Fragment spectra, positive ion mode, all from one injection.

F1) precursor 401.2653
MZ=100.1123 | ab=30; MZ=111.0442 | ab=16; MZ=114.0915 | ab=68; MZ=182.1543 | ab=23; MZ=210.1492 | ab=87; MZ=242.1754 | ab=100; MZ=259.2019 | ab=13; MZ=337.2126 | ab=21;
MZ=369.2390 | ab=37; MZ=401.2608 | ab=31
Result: Small ions: 114.0915 C6H12NO+, 111.0442 C6H7O2+, 100.1123 C6H14N+. Observed at 6.3 min.

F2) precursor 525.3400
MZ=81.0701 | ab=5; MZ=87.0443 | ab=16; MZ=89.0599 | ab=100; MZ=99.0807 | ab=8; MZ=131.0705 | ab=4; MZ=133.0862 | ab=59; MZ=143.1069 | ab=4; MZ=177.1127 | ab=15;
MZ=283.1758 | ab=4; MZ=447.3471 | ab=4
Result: Small ions: 133.0862 C6H13O3+, 99.0807 C6H11O+, 89.0599 C4H9O2+, 87.0443 C4H7O2+, 81.0701 C6H9+. Possible markers: 133.0862 (polyethylene glycol unit), 89.0599 (polyethylene glycol unit). Observed at 6.3 min.

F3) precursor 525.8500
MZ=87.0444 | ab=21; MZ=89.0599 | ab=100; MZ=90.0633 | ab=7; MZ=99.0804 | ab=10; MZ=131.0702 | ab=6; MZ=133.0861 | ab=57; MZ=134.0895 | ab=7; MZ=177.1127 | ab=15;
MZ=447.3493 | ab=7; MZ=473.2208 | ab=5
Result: Small ions: 133.0861 C6H13O3+, 131.0702 C6H11O3+, 99.0804 C6H11O+, 89.0599 C4H9O2+, 87.0444 C4H7O2+. Possible markers: 133.0861 (polyethylene glycol unit), 89.0599 (polyethylene glycol unit). Observed at 6.3 min.

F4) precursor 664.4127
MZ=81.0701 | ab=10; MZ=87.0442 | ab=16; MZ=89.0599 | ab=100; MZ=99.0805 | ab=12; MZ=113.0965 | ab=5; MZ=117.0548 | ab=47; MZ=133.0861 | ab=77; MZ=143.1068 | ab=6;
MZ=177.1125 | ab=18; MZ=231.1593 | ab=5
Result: Small ions: 143.1068 C8H15O2+, 133.0861 C6H13O3+, 117.0548 C5H9O3+, 113.0965 C7H13O+, 99.0805 C6H11O+, 89.0599 C4H9O2+, 87.0442 C4H7O2+, 81.0701 C6H9+. Possible markers: 133.0861 (polyethylene glycol unit), 89.0599 (polyethylene glycol unit). Observed at 6.4 min.

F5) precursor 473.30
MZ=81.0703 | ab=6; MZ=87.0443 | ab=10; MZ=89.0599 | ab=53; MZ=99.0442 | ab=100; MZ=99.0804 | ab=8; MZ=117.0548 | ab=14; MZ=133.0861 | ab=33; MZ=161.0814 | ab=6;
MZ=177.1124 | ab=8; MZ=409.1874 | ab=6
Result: Small ions: 161.0814 C7H13O4+, 133.0861 C6H13O3+, 117.0548 C5H9O3+, 99.0804 C6H11O+, 99.0442 C5H7O2+, 89.0599 C4H9O2+, 87.0443 C4H7O2+, 81.0703 C6H9+. Possible markers: 133.0861 (polyethylene glycol unit), 89.0599 (polyethylene glycol unit). Observed at 6.4 min.

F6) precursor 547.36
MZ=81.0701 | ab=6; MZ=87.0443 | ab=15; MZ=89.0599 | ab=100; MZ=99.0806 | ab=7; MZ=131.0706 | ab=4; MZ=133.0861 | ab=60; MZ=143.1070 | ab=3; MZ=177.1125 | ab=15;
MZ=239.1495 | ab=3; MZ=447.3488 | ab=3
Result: Small ions: 133.0861 C6H13O3+, 99.0806 C6H11O+, 89.0599 C4H9O2+, 87.0443 C4H7O2+, 81.0701 C6H9+. Possible markers: 133.0861 (polyethylene glycol unit), 89.0599 (polyethylene glycol unit). Observed at 6.4 min.

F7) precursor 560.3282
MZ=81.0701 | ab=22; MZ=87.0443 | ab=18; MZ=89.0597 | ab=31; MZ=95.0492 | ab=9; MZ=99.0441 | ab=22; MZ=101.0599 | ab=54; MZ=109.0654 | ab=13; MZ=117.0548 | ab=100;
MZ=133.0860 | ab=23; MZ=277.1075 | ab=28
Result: Small ions: 133.0860 C6H13O3+, 117.0548 C5H9O3+, 109.0654 C7H9O+, 101.0599 C5H9O2+, 99.0441 C5H7O2+, 95.0492 C6H7O+, 89.0597 C4H9O2+, 87.0443 C4H7O2+, 81.0701 C6H9+. Possible markers: 133.0860 (polyethylene glycol unit), 89.0597 (polyethylene glycol unit). Observed at 6.4 min.

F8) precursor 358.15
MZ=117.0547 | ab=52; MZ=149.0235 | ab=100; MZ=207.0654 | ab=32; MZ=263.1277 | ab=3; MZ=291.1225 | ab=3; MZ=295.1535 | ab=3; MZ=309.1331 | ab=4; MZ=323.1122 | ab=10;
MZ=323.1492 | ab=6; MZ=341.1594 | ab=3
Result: Small ions: 117.0547 C5H9O3+. Observed at 6.4 min.

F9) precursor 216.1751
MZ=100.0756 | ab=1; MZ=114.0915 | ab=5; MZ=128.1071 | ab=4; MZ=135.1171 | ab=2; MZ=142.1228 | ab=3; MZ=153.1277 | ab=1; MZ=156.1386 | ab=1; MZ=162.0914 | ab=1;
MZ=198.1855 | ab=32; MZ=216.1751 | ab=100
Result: Small ions: 135.1171 C10H15+. Observed at 6.4 min.

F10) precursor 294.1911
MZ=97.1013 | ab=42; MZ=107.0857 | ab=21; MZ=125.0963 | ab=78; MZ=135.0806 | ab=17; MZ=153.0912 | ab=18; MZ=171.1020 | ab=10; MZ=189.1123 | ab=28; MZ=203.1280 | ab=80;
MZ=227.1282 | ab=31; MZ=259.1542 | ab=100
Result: Small ions: 97.1013 C7H13+. Observed at 6.4 min.

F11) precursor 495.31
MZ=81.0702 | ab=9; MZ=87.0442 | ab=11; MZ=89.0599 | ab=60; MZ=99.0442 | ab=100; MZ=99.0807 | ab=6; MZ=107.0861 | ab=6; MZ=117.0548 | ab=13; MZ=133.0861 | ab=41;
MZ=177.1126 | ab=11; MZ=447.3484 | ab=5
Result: Small ions: 133.0861 C6H13O3+, 117.0548 C5H9O3+, 107.0861 C8H11+, 99.0807 C6H11O+, 99.0442 C5H7O2+, 89.0599 C4H9O2+, 87.0442 C4H7O2+, 81.0702 C6H9+. Possible markers: 133.0861 (polyethylene glycol unit), 89.0599 (polyethylene glycol unit). Observed at 6.4 min.

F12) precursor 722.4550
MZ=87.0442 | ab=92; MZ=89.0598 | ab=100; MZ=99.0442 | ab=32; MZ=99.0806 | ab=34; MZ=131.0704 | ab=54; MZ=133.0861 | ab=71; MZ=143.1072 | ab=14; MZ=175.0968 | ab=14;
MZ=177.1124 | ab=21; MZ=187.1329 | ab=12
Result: Small ions: 143.1072 C8H15O2+, 133.0861 C6H13O3+, 131.0704 C6H11O3+, 99.0806 C6H11O+, 99.0442 C5H7O2+, 89.0598 C4H9O2+, 87.0442 C4H7O2+. Possible markers: 133.0861 (polyethylene glycol unit), 89.0598 (polyethylene glycol unit). Observed at 6.6 min.

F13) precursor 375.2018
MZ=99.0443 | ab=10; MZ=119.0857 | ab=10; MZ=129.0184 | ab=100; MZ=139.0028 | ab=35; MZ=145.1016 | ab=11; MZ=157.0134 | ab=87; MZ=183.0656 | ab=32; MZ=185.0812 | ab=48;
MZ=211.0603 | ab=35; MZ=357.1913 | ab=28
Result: Small ions: 157.0134 C6H5O5+, 145.1016 C11H13+, 129.0184 C5H5O4+, 119.0857 C9H11+, 99.0443 C5H7O2+. Observed at 6.6 min.

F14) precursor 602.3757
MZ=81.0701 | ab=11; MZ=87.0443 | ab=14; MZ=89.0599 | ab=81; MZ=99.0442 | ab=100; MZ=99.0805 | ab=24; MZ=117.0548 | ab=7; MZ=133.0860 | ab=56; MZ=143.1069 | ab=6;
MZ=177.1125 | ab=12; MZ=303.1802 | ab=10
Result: Small ions: 143.1069 C8H15O2+, 133.0860 C6H13O3+, 117.0548 C5H9O3+, 99.0805 C6H11O+, 99.0442 C5H7O2+, 89.0599 C4H9O2+, 87.0443 C4H7O2+, 81.0701 C6H9+. Possible markers: 133.0860 (polyethylene glycol unit), 89.0599 (polyethylene glycol unit). Observed at 6.7 min.

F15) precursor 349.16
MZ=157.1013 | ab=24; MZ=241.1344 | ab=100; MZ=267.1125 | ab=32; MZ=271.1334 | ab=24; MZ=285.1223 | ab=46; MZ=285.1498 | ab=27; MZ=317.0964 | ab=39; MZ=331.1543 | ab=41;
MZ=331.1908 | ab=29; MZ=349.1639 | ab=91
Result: Small ions: 157.1013 C12H13+. Observed at 6.7 min.

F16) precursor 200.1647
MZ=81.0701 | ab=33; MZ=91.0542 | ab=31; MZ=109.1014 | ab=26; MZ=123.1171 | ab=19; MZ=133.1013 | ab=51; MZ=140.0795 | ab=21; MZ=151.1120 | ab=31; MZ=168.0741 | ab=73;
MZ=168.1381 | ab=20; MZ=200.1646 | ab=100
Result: Small ions: 168.1381 C10H18NO+, 123.1171 C9H15+, 109.1014 C8H13+, 81.0701 C6H9+. Observed at 6.8 min.

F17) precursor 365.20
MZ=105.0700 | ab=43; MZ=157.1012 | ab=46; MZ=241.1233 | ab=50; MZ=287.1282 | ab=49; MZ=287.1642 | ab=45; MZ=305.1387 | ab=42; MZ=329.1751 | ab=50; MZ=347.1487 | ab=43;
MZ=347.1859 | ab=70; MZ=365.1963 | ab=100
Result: Probably not a sample metabolite as such: calcium adduct ion, CaC16H36NO3Cl+. Confidence 0.70. Observed at 6.8 min.

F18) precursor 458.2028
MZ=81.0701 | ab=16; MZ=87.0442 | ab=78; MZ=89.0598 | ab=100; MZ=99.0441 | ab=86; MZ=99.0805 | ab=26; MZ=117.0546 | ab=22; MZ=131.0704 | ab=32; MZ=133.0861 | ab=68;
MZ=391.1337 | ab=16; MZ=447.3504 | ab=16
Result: Small ions: 133.0861 C6H13O3+, 131.0704 C6H11O3+, 117.0546 C5H9O3+, 99.0805 C6H11O+, 99.0441 C5H7O2+, 89.0598 C4H9O2+, 87.0442 C4H7O2+, 81.0701 C6H9+. Possible markers: 133.0861 (polyethylene glycol unit), 89.0598 (polyethylene glycol unit). Observed at 6.8 min.

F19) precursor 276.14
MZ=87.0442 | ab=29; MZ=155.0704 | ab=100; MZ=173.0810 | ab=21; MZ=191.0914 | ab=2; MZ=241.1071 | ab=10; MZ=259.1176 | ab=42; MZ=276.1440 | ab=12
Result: Unassigned. Observed at 6.8 min.

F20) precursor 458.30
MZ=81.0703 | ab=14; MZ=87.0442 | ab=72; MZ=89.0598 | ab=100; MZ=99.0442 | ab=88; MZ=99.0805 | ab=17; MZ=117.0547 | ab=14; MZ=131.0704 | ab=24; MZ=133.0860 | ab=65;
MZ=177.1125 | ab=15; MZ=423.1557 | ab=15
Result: Small ions: 133.0860 C6H13O3+, 131.0704 C6H11O3+, 117.0547 C5H9O3+, 99.0805 C6H11O+, 99.0442 C5H7O2+, 89.0598 C4H9O2+, 87.0442 C4H7O2+, 81.0703 C6H9+. Possible markers: 133.0860 (polyethylene glycol unit), 89.0598 (polyethylene glycol unit). Observed at 6.8 min.

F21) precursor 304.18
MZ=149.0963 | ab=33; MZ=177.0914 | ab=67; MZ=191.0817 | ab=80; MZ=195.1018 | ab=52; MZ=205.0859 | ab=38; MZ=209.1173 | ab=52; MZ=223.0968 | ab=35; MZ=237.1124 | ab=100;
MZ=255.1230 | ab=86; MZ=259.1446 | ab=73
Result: Unassigned. Observed at 6.9 min.

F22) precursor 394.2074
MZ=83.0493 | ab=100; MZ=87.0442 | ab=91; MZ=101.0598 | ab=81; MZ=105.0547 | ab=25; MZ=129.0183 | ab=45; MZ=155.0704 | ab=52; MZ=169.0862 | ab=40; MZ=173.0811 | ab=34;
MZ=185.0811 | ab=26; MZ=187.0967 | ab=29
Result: Small ions: 173.0811 C8H13O4+, 155.0704 C8H11O3+, 129.0183 C5H5O4+, 105.0547 C4H9O3+, 101.0598 C5H9O2+, 87.0442 C4H7O2+, 83.0493 C5H7O+. Observed at 6.9 min.

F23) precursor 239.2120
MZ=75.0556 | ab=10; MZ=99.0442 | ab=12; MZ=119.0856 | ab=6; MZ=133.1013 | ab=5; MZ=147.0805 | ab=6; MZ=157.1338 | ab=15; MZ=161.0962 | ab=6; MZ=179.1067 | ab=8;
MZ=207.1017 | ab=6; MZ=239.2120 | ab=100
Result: Small ions: 157.1338 C8H17N2O+, 75.0556 C2H7N2O+. Observed at 6.9 min.

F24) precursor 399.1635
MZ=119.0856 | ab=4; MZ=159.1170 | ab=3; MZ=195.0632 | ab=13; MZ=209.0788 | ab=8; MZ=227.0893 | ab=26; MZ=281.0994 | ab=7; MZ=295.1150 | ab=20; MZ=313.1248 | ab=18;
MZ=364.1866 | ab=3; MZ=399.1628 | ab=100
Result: Small ions: 159.1170 C12H15+, 119.0856 C9H11+. Observed at 6.9 min.

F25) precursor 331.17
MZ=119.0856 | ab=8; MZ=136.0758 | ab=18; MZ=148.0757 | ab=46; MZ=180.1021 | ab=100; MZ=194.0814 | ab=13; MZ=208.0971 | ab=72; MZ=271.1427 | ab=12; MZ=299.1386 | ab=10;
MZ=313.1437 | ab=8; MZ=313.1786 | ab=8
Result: Small ions: 136.0758 C8H10NO+, 119.0856 C9H11+. Possible markers: 136.0758 (tyrosine immonium). Observed at 6.9 min.

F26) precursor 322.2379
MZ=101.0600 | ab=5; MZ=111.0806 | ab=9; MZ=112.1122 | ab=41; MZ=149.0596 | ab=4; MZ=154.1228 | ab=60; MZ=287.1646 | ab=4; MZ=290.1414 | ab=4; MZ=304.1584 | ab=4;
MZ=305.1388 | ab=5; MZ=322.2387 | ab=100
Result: Small ions: 154.1228 C9H16NO+, 112.1122 C7H14N+, 111.0806 C7H11O+, 101.0600 C5H9O2+. Observed at 6.9 min.

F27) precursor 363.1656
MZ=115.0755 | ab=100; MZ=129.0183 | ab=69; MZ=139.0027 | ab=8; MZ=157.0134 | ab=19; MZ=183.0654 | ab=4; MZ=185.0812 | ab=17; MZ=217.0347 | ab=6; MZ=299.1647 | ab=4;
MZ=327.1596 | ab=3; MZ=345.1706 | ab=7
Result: Small ions: 157.0134 C6H5O5+, 129.0183 C5H5O4+, 115.0755 C6H11O2+. Observed at 7.0 min.

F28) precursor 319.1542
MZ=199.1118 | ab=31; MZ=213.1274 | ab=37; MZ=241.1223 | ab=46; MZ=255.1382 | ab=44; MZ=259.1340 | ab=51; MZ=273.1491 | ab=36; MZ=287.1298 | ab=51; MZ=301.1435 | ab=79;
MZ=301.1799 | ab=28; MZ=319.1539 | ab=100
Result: Unknown. Observed at 7.0 min.

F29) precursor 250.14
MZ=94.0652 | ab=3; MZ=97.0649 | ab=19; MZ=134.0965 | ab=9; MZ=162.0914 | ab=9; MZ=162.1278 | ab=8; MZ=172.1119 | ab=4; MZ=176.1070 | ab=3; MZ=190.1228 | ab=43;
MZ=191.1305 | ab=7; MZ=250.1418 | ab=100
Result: Small ions: 97.0649 C6H9O+, 94.0652 C6H8N+. Observed at 7.1 min.

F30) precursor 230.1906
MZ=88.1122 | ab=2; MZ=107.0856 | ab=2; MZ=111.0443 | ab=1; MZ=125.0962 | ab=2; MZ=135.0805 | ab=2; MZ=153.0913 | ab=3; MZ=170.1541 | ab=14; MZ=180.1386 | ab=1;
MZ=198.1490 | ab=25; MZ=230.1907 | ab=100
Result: Small ions: 107.0856 C8H11+. Observed at 7.1 min.

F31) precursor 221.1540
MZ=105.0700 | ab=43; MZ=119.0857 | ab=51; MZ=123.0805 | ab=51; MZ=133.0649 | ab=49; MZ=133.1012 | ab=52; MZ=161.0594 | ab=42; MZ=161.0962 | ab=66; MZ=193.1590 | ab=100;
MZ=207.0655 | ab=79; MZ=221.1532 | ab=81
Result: Small ions: 133.1012 C10H13+, 123.0805 C8H11O+, 119.0857 C9H11+, 105.0700 C8H9+. Observed at 7.2 min.

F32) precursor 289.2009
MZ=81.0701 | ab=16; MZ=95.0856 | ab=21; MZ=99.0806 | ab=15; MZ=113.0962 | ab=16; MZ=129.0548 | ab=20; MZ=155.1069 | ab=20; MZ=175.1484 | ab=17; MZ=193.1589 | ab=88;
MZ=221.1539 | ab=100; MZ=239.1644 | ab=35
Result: Small ions: 155.1069 C9H15O2+, 129.0548 C6H9O3+, 113.0962 C7H13O+, 99.0806 C6H11O+, 95.0856 C7H11+, 81.0701 C6H9+. Observed at 7.2 min.

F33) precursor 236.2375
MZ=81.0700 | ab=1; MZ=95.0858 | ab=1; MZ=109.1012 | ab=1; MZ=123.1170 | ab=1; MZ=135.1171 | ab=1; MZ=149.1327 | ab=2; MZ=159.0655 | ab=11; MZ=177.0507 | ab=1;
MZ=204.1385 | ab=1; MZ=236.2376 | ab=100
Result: Small ions: 149.1327 C11H17+, 135.1171 C10H15+, 123.1170 C9H15+, 109.1012 C8H13+, 95.0858 C7H11+, 81.0700 C6H9+. Observed at 7.2 min.

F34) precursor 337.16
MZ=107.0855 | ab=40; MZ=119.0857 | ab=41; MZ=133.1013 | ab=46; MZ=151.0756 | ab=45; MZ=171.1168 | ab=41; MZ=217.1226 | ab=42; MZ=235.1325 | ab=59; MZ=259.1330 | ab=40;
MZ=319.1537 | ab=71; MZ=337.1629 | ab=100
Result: Probably not a sample metabolite as such: calcium adduct ion, CaC13H31NO4S+. Confidence 0.65. Observed at 7.2 min.

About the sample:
Organism listed for the study: Coral reef
Preparation in this study: Solid-phase extraction of dissolved organic matter from seawater incubations; LC-MS/MS on Q Exactive; feature-based molecular networking with MZmine2.
Sample: setting: coral reef, Mo'orea (mesocosm incubation); material: seawater exudate (dissolved organic matter)
Study: IIN - Coral Reef Metabolites Moorea
Tags: GNPS, iin, coral reef, Moorea
Repository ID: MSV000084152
